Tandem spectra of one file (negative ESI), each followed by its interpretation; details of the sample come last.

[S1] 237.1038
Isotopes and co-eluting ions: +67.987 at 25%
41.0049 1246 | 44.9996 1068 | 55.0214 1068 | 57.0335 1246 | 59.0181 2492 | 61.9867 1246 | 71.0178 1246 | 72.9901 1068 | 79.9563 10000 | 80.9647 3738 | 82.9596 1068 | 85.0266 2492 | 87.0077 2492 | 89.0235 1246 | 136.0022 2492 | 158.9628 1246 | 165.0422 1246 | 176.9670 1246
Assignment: Small ions: 57.0335 C3H5O-, 41.0049 C2HO-. Formula: undetermined. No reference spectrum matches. RT = 290 s

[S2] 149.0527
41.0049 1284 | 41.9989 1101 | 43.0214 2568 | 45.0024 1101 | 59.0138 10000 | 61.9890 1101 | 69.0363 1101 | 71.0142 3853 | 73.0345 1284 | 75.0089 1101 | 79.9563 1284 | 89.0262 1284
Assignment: Formula: undetermined. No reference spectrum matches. RT = 291 s

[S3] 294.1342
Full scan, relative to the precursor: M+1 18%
59.0139 1042 = C2H3O2- | 71.0119 239 | 89.0249 1008 = C3H5O3- | 114.0559 10000 = C5H8NO2- | 119.0302 237
Assignment: Best ion formula, uncertain: C15H20NO5-. Estimated probability 0.69. RT = 291 s

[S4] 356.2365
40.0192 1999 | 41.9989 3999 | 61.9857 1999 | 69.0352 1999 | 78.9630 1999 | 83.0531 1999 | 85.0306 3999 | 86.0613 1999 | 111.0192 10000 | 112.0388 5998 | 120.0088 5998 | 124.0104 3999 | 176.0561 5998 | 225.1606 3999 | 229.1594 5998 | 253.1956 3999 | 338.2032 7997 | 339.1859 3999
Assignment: Small ions: 111.0192 C4H3N2O2-, 86.0613 C4H8NO-, 85.0306 C4H5O2-, 40.0192 C2H2N-. Formula candidates: C18H34N3O2S- (71% of fragment height). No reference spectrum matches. RT = 291 s

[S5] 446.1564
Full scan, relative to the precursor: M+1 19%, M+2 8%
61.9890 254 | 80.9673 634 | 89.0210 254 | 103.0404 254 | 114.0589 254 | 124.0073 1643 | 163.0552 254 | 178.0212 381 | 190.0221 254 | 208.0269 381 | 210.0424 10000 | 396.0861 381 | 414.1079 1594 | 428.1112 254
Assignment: Formula candidates: C22H28N3O3S2- (80% of fragment height). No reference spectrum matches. RT = 292 s

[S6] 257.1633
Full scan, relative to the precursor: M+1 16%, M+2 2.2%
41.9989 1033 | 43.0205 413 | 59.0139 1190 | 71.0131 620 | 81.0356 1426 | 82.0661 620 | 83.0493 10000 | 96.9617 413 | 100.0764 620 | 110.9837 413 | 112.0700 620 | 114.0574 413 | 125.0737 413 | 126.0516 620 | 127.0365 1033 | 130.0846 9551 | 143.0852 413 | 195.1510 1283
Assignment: Formula: undetermined. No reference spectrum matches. RT = 292 s

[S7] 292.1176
43.0205 279 | 55.0204 559 = C3H3O- | 58.0324 279 | 59.0139 559 = C2H3O2- | 61.9891 1398 | 71.0132 279 | 83.0160 839 = C4H3O2- | 89.0237 10000 = C3H5O3- | 96.9563 559 | 105.0170 279 | 112.0448 559 | 114.0590 559 | 124.0136 279 | 130.0911 839 | 142.0533 279 | 181.0681 279 | 194.0474 279 | 202.0427 279
Assignment: Best ion formula, uncertain: C15H18NO5-. Estimated probability 0.57. RT = 293 s

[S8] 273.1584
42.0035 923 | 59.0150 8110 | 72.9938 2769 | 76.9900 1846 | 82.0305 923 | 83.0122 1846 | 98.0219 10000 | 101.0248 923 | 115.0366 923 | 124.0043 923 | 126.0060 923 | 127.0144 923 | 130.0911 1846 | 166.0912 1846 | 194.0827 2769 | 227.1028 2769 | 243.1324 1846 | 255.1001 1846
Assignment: Small ions: 72.9938 C2HO3-, 59.0150 C2H3O2-. Formula: undetermined. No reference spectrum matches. RT = 293 s

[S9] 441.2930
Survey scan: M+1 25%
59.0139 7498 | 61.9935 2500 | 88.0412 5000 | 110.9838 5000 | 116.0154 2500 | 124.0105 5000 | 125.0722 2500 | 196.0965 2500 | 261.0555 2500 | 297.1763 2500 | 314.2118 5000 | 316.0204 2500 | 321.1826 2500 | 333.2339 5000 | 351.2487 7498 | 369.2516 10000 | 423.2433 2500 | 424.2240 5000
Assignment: Small ions: 88.0412 C3H6NO2-, 59.0139 C2H3O2-. Formula: undetermined. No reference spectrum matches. RT = 294 s

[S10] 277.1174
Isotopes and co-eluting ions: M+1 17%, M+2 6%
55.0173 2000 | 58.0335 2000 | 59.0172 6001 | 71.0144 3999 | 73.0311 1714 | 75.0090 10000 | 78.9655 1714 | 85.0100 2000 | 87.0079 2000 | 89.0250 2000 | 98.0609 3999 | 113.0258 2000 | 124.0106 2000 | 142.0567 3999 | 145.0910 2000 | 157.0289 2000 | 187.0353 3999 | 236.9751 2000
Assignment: Small ions: 113.0258 C5H5O3-, 89.0250 C3H5O3-, 87.0079 C3H3O3-, 75.0090 C2H3O3-, 73.0311 C3H5O2-, 71.0144 C3H3O2-. Formula: undetermined. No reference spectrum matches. RT = 294 s

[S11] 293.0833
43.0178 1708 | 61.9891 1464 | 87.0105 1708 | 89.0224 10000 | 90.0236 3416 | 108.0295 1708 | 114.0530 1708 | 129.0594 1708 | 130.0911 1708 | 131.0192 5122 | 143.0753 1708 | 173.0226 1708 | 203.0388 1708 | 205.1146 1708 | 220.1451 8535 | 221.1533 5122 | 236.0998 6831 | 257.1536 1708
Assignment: Small ions: 87.0105 C3H3O3-, 43.0178 C2H3O-. Formula: undetermined. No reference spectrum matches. RT = 294 s

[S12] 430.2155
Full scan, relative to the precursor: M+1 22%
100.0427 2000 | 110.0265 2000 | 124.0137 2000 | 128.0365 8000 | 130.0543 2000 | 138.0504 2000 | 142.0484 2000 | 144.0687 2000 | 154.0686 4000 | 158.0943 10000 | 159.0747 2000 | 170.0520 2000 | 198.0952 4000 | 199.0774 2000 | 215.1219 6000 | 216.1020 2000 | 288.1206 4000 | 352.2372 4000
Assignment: Small ions: 128.0365 C5H6NO3-, 100.0427 C4H6NO2-. Formula: undetermined. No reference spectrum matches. RT = 294 s

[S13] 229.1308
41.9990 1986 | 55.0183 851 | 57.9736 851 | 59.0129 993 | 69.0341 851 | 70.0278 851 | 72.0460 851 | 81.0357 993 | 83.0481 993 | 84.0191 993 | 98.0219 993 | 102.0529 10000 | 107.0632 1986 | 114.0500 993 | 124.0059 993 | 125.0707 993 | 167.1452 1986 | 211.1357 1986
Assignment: Small ions: 72.0460 C3H6NO-, 55.0183 C3H3O-. Formula: undetermined. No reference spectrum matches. RT = 295 s

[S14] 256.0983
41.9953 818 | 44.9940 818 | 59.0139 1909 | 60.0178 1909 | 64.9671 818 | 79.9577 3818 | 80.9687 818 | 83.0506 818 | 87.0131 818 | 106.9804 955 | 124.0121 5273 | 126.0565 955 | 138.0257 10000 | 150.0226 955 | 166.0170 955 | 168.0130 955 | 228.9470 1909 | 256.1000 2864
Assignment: Small ions: 59.0139 C2H3O2-. Formula: undetermined. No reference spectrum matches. RT = 295 s

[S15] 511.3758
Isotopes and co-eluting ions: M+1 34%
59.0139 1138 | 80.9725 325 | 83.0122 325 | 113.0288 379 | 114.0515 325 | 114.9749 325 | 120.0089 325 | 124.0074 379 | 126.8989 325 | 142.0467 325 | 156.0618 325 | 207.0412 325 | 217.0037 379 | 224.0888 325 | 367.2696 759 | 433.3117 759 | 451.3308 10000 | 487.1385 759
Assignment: Small ions: 59.0139 C2H3O2-. Formula candidates: C28H51N2O6- (50% of fragment height). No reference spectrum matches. RT = 295 s

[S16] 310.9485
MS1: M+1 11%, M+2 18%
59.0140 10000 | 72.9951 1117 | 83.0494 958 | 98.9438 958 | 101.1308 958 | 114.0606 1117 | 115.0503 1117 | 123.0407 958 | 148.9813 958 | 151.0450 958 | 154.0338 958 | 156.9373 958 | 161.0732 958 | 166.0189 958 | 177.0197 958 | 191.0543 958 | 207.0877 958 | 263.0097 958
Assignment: Small ions: 72.9951 C2HO3-, 59.0140 C2H3O2-. Formula: undetermined. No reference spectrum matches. RT = 296 s

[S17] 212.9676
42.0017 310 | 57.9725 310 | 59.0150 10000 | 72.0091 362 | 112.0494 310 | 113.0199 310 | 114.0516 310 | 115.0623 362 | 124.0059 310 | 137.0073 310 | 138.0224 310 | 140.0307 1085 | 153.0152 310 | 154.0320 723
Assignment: Formula candidates: C8H5O3S2- (33% of fragment height). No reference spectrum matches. RT = 296 s

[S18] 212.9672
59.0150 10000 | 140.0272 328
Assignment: Formula candidates: C8H5O3S2- (49% of fragment height). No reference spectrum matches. RT = 297 s

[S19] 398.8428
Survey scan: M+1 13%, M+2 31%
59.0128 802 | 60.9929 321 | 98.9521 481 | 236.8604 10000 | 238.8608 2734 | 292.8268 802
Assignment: Likely inorganic or metal-containing ion. Estimated probability 0.80. RT = 297 s

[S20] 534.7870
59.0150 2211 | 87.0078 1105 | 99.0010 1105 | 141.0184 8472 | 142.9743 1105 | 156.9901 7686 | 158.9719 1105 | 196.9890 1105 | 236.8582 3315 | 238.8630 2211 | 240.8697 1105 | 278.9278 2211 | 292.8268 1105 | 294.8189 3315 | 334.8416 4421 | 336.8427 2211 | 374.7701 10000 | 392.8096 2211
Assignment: Small ions: 87.0078 C3H3O3-, 59.0150 C2H3O2-. Formula: undetermined. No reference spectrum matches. RT = 298 s

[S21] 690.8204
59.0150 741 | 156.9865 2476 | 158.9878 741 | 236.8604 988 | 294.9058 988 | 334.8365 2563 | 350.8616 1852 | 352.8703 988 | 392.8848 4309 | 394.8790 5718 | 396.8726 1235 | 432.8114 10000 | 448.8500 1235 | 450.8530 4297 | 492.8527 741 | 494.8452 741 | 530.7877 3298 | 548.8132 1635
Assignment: Likely inorganic or metal-containing ion. A better scan would help confirm this. Estimated probability 0.78. RT = 298 s

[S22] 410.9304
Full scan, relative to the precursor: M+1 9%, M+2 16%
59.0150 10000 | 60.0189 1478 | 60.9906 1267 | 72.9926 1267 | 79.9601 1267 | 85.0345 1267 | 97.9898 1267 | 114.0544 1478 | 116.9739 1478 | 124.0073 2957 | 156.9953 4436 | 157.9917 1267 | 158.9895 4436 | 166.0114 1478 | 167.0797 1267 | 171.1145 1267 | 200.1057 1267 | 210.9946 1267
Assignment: Small ions: 72.9926 C2HO3-, 59.0150 C2H3O2-. Formula: undetermined. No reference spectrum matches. RT = 299 s

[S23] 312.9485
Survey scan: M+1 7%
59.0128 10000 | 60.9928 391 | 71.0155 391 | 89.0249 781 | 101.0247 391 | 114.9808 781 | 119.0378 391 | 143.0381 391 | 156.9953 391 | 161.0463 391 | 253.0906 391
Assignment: Small ions: 89.0249 C3H5O3-, 59.0128 C2H3O2-. Formula: undetermined. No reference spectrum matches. RT = 299 s

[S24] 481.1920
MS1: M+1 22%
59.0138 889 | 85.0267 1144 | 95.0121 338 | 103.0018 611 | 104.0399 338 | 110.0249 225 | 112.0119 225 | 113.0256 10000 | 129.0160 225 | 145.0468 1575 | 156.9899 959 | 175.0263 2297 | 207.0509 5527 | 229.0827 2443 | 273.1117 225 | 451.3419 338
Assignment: Small ions: 113.0256 C5H5O3-, 59.0138 C2H3O2-. Formula: undetermined. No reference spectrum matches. RT = 301 s

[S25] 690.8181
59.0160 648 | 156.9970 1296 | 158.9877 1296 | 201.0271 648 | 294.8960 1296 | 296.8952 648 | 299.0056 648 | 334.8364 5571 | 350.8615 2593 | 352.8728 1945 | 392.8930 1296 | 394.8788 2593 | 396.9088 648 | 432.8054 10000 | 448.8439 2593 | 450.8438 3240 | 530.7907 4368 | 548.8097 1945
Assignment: Likely inorganic or metal-containing ion. A better scan would help confirm this. Estimated probability 0.78. RT = 303 s

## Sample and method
Organism: Haliotis discus hannai
MS platform: ABI Sciex 5600 TripleTOF
Acclimation: 30 °C for 62 days
Method: negative ion mode, HILIC
Material: hepatopancreas
Treatment: 31 °C acute heat for 3 hours
Sample: heat exposure: group H exposure to 31°C for 3hours; chromatography: HILIC; Acquity UPLC BEH Amide (100 x 2.1mm, 1.7µm)
Project: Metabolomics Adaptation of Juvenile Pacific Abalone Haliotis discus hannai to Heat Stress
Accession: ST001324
